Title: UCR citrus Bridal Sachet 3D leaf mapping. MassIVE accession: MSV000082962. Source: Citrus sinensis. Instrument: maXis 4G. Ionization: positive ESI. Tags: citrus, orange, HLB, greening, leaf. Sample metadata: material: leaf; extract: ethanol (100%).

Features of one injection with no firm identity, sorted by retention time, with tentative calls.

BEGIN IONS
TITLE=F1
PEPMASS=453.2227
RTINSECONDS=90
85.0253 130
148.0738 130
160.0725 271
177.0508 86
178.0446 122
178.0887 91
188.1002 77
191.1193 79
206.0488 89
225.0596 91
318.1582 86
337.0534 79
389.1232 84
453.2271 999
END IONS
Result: No annotation.

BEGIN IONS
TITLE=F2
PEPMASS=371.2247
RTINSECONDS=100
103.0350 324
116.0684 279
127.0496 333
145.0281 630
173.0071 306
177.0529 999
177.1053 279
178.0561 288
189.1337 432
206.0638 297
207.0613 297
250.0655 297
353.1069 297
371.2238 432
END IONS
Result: Tentative composition C16H35O9+. This scan alone may not settle the call. Much of the strong signal is not assigned to this ion.

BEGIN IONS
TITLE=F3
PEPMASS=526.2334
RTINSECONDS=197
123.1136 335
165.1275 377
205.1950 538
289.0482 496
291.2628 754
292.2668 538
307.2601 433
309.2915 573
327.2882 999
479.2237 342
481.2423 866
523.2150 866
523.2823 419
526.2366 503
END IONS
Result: Tentative composition C24H38NaO11+. The selected precursor is its M+1 isotope peak.

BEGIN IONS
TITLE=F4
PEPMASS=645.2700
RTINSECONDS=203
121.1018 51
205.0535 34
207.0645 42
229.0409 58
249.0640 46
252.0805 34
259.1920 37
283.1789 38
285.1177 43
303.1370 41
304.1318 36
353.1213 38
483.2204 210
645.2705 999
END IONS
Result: Losses from the precursor: C6H10O5 to 483.2204. Low-mass fragments fit 121.1018 C9H13+.

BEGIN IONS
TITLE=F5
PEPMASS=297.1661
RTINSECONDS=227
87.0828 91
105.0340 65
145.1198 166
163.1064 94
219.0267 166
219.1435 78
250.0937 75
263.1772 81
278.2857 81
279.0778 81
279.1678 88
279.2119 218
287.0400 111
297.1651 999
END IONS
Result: Losses from the precursor: H2S to 263.1772.

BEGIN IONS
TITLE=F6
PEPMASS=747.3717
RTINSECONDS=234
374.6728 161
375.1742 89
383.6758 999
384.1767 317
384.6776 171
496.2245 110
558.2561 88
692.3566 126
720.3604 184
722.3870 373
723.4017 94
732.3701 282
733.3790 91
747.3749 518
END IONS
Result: Losses from the precursor: HCN to 720.3604.

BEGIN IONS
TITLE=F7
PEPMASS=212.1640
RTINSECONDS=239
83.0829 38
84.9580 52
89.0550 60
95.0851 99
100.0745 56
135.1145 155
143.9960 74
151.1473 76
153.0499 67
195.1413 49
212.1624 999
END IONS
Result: C12H22NO2+; most likely C12H21NO2 as [M+H]+. No structure assigned.

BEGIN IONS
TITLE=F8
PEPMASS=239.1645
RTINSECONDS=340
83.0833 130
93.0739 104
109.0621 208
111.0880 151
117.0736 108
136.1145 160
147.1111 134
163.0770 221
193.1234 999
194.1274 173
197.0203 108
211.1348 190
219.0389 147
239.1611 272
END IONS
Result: Tentative composition C14H23O3+. Much of the strong signal is not assigned to this ion.

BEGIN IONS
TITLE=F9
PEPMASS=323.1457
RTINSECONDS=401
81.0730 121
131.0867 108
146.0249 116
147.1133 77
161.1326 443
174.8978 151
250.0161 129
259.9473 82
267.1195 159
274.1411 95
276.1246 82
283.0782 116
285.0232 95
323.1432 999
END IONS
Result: Losses from the precursor: C6H8O6 to 147.1133. Low-mass fragments fit 161.1326 C12H17+.
